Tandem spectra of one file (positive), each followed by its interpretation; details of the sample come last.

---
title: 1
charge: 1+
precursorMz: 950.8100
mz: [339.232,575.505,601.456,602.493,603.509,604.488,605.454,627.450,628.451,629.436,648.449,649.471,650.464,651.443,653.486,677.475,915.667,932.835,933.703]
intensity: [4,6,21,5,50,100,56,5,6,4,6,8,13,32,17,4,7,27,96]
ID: Best ion formula, uncertain: C61H108NO6+. A better scan would help confirm this. Some main peaks are unassigned, so the spectrum may be mixed. RT = 27.4 min

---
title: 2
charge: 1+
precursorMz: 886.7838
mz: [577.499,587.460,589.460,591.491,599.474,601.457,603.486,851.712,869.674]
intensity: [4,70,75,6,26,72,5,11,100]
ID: Ion formula C56H104NO6+; adduct and structure open. A better scan would help confirm this. Some main peaks are unassigned, so the spectrum may be mixed. RT = 27.4 min

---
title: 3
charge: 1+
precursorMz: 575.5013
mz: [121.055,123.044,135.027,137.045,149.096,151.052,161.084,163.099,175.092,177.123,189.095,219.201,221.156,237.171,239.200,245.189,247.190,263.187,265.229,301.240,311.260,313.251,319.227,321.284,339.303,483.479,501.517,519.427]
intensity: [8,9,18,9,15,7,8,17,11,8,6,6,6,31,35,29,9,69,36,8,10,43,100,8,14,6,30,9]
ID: Best ion formula, uncertain: C37H67O4+. A better scan would help confirm this. RT = 27.6 min

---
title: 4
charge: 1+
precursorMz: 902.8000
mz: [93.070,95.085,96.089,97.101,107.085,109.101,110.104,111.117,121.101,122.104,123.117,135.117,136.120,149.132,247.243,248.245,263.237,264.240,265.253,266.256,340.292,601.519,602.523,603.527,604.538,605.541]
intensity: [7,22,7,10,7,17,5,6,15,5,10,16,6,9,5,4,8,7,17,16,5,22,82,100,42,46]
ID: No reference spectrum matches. Formula: undetermined. Low-mass fragments fit 135.117 C10H15+, 109.101 C8H13+, 95.085 C7H11+. RT = 27.6 min

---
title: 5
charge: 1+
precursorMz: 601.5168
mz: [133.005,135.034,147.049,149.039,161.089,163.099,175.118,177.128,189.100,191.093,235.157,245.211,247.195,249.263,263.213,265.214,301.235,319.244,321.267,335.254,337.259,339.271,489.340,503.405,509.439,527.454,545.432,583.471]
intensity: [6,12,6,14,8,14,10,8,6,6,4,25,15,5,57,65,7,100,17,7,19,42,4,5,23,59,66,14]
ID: Best ion formula, uncertain: C39H69O4+. A better scan would help confirm this. Some main peaks are unassigned, so the spectrum may be mixed. RT = 27.6 min

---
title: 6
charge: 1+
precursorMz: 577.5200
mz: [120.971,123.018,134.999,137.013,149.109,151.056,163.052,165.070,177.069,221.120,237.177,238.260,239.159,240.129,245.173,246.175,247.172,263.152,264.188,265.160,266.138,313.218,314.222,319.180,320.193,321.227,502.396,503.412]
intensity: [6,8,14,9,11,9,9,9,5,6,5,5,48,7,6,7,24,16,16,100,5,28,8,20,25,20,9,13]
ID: Ion formula C37H69O4+; adduct and structure open. A better scan would help confirm this. RT = 27.7 min

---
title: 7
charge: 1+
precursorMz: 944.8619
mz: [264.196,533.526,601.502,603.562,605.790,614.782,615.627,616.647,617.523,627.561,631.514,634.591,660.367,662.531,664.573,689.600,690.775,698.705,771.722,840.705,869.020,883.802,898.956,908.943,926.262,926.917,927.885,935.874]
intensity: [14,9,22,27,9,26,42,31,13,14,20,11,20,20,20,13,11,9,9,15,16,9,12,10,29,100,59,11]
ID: Fragments: 771.722 C51H95O4+, 264.196 C16H26NO2+. Best ion formula, uncertain: C60H114NO6+. RT = 27.7 min

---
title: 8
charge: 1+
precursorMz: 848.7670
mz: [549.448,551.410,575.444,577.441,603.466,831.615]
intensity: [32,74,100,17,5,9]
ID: Ion formula C53H102NO6+; adduct and structure open. A better scan would help confirm this. Some main peaks are unassigned, so the spectrum may be mixed. RT = 27.7 min

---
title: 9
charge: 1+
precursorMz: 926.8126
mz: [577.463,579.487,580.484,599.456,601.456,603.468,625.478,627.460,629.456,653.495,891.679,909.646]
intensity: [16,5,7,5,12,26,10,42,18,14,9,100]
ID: Best ion formula, uncertain: C59H108NO6+. A better scan would help confirm this. Some main peaks are unassigned, so the spectrum may be mixed. RT = 27.8 min

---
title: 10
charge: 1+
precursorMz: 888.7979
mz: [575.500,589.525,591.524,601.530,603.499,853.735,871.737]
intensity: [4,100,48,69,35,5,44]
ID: Ion formula C56H106NO6+; adduct and structure open. RT = 27.8 min

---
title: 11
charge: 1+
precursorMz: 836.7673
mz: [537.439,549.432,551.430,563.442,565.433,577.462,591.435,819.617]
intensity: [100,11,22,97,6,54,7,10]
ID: Ion formula C52H102NO6+; adduct and structure open. A better scan would help confirm this. Some main peaks are unassigned, so the spectrum may be mixed. RT = 27.8 min

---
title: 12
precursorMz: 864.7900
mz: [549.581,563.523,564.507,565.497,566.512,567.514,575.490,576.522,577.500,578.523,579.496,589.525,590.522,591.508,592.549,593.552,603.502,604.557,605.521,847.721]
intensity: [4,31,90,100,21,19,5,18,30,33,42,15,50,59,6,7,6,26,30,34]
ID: Best ion formula, uncertain: C54H104NO6+. The selected precursor is its M+2 isotope peak. RT = 27.9 min

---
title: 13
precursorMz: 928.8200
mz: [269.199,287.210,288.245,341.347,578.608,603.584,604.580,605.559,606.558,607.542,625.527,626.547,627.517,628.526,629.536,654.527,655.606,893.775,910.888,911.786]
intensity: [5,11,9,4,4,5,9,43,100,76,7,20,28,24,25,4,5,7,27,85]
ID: Best ion formula, uncertain: C59H108NO6+. The selected precursor is its M+2 isotope peak. RT = 28.0 min

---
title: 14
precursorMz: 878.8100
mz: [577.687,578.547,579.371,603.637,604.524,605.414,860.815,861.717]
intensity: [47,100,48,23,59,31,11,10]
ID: Best ion formula, uncertain: C55H106NO6+. The selected precursor is its M+2 isotope peak. RT = 28.0 min

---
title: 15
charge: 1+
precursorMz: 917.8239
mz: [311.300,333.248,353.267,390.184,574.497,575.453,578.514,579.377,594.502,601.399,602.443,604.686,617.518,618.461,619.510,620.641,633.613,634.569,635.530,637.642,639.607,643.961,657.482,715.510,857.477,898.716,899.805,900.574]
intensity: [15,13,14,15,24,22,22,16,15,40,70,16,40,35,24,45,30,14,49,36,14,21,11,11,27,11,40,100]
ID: Best ion formula, uncertain: C57H109N2O6+. A better scan would help confirm this. RT = 28.1 min

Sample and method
Source: Homo sapiens
MS platform: LTQ Velos ETD
Study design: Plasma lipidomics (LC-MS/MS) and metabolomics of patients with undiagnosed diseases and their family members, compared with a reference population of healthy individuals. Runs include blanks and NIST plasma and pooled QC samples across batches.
Method: LC-MS/MS lipidomics, positive mode
Material: blood plasma
Clinical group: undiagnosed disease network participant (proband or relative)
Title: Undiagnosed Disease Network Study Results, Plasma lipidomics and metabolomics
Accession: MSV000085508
